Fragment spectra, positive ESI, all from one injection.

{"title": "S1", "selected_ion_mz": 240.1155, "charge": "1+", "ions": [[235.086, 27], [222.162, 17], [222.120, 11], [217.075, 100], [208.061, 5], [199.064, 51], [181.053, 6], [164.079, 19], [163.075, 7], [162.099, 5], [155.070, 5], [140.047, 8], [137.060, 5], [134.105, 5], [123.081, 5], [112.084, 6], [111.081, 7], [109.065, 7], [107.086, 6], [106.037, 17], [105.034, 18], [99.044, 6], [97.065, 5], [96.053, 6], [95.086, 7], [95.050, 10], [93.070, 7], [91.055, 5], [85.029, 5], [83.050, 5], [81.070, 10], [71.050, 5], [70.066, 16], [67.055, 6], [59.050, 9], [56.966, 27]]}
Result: By mass alone: 107.086 C8H11+, 95.086 C7H11+, 93.070 C7H9+, 91.055 C7H7+, 83.050 C5H7O+, 81.070 C6H9+, 70.066 C4H8N+, 67.055 C5H7+, 59.050 C3H7O+. Possible markers: 70.066 (proline immonium). Formula: undetermined. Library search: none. Observed at 177 s.

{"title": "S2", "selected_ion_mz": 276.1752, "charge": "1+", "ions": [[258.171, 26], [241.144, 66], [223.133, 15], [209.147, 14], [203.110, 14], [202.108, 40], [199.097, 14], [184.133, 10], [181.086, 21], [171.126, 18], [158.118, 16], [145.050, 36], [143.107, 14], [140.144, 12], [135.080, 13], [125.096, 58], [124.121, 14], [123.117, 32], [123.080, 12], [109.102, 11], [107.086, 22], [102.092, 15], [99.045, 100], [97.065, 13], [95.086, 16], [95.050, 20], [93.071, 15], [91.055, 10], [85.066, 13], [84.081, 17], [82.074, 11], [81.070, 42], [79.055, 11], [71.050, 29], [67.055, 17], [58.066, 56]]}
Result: By mass alone: 140.144 C9H18N+, 123.117 C9H15+, 109.102 C8H13+, 102.092 C5H12NO+, 97.065 C6H9O+, 95.086 C7H11+, 93.071 C7H9+, 91.055 C7H7+, 85.066 C5H9O+, 84.081 C5H10N+, 81.070 C6H9+, 79.055 C6H7+, 71.050 C4H7O+, 67.055 C5H7+, 58.066 C3H8N+. Possible markers: 84.081 (lysine or pipecolate immonium). Formula: undetermined. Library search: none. Observed at 177 s.

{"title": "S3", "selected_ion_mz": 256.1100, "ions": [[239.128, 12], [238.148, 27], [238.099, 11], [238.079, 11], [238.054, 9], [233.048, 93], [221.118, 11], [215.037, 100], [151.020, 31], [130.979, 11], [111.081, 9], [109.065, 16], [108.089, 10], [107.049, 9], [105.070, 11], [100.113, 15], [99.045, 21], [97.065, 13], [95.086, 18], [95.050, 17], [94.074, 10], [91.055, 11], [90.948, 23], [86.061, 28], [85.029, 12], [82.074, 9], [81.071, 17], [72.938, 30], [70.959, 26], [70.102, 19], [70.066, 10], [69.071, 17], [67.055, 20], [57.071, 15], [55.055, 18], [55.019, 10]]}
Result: Likely iron adduct ion: FeC10H25O2Na+. Observed at 177 s.

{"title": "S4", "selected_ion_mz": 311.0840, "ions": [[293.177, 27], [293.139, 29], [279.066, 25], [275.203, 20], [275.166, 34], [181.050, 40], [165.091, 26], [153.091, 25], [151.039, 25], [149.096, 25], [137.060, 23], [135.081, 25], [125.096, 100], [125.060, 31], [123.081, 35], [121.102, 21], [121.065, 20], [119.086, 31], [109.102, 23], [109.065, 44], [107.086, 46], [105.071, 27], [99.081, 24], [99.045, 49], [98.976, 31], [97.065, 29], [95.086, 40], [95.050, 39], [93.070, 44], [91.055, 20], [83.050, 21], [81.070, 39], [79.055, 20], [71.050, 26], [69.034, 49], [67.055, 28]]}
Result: By mass alone: 119.086 C9H11+, 109.102 C8H13+, 107.086 C8H11+, 105.071 C8H9+, 95.086 C7H11+, 93.070 C7H9+, 91.055 C7H7+, 83.050 C5H7O+, 81.070 C6H9+, 79.055 C6H7+, 71.050 C4H7O+, 69.034 C4H5O+, 67.055 C5H7+. Possible markers: 91.055 (benzyl or tropylium). Candidate ion formulas, none certain: C18H16O3P+ (score 0.48, explains 77%); C19H16ClO2+ (score 0.17, explains 77%). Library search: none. Observed at 177 s.

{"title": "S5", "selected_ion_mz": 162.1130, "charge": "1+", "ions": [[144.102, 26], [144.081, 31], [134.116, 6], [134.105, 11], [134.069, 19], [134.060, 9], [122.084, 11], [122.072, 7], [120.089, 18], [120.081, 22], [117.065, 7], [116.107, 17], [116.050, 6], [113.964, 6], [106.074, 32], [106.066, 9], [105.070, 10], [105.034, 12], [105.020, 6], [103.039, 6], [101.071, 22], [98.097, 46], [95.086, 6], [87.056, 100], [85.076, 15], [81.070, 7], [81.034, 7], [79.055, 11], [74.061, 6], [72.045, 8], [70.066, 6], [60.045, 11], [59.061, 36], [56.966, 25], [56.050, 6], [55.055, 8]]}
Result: Ion formula probably C7H16NO3+. Some main peaks are unassigned, so the spectrum may be mixed. Observed at 178 s.

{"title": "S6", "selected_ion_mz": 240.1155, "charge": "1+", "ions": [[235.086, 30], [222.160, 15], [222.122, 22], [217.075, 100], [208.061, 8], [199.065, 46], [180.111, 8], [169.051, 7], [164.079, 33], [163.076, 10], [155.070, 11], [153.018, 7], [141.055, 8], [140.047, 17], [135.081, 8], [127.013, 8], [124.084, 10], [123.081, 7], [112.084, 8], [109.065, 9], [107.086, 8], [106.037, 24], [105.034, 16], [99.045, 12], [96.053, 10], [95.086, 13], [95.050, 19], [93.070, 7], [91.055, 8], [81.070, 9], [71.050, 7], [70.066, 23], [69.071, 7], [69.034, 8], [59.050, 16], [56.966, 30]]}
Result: By mass alone: 135.081 C9H11O+, 109.065 C7H9O+, 107.086 C8H11+, 95.086 C7H11+, 95.050 C6H7O+, 93.070 C7H9+, 91.055 C7H7+, 81.070 C6H9+, 71.050 C4H7O+, 70.066 C4H8N+, 69.071 C5H9+, 69.034 C4H5O+, 59.050 C3H7O+. Possible markers: 70.066 (proline immonium). Formula: undetermined. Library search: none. Observed at 178 s.

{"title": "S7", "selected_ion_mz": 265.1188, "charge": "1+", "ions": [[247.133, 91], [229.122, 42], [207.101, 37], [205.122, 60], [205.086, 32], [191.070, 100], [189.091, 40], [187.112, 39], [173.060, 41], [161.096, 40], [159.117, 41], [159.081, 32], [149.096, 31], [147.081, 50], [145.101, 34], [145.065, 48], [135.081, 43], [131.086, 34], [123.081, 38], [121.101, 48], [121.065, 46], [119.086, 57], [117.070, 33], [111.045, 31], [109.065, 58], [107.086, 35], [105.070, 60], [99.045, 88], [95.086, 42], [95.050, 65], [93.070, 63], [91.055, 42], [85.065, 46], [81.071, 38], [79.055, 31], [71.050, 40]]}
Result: Likely Phenylacetylglutamine, NC(=O)CCC(NC(=O)Cc1ccccc1)C(=O)O (C13H16N2O4, [M+H]+). A better scan would help confirm this. Observed at 178 s.
Peak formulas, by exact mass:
  207.101: C12H15O3+ (CH2N2O lost)
  205.086: C12H13O3+ (CH4N2O lost)
  191.070: C11H11O3+ (C2H6N2O lost)
  189.091: C12H13O2+ (CH4N2O2 lost)
  173.060: C11H9O2+ (C2H8N2O2 lost)
  161.096: C11H13O+ (C2H4N2O3 lost)
  159.117: C12H15+ (CH2N2O4 lost)
  159.081: C11H11O+ (C2H6N2O3 lost)
  149.096: C10H13O+ (C3H4N2O3 lost)
  147.081: C10H11O+ (C3H6N2O3 lost)
  145.101: C11H13+ (C2H4N2O4 lost)
  145.065: C10H9O+ (C3H8N2O3 lost)
  135.081: C9H11O+ (C4H6N2O3 lost)
  131.086: C10H11+ (C3H6N2O4 lost)
  123.081: C8H11O+ (C5H6N2O3 lost)
  121.101: C9H13+ (C4H4N2O4 lost)
  121.065: C8H9O+ (*C(=O)Cc1ccccc1)
  119.086: C9H11+ (C4H6N2O4 lost)
  117.070: C9H9+ (C4H8N2O4 lost)
  111.045: C6H7O2+ (C7H10N2O2 lost)
  109.065: C7H9O+ (C6H8N2O3 lost)
  107.086: C8H11+ (C5H6N2O4 lost)
  105.070: C8H9+ (C5H8N2O4 lost)
  99.045: C5H7O2+ (C8H10N2O2 lost)
  95.086: C7H11+ (C6H6N2O4 lost)
  95.050: C6H7O+ (C7H10N2O3 lost)
  93.070: C7H9+ (*Cc1ccccc1)
  91.055: C7H7+ benzyl/tropylium
  85.065: C5H9O+ (C8H8N2O3 lost)
  81.071: C6H9+ (C7H8N2O4 lost)
  79.055: C6H7+ (*c1ccccc1)
  71.050: C4H7O+ (C9H10N2O3 lost)
Possible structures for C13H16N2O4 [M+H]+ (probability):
  Phenylacetylglutamine, NC(=O)CCC(NC(=O)Cc1ccccc1)C(=O)O: 0.75
  other: 0.25

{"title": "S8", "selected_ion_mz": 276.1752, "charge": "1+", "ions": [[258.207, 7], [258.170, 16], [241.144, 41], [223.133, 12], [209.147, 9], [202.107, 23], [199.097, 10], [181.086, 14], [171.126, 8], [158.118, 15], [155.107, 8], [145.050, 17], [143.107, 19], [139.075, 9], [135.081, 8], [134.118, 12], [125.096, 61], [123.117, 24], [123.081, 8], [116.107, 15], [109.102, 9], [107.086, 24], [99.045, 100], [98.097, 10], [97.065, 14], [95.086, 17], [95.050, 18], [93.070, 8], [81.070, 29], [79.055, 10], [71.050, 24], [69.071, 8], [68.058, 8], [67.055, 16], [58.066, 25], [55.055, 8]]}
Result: Ion formula probably C20H22N+. The call may need more than this one scan. Some main peaks are unassigned, so the spectrum may be mixed. Observed at 178 s.

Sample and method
Source given for the study: chemicals
MS platform: Q Exactive Plus
Time: 10080 min
Setting: Bench surface
Dose: 1 uM
Material: carnitine
Title: Swabbing Project Massive Documents data
Keywords: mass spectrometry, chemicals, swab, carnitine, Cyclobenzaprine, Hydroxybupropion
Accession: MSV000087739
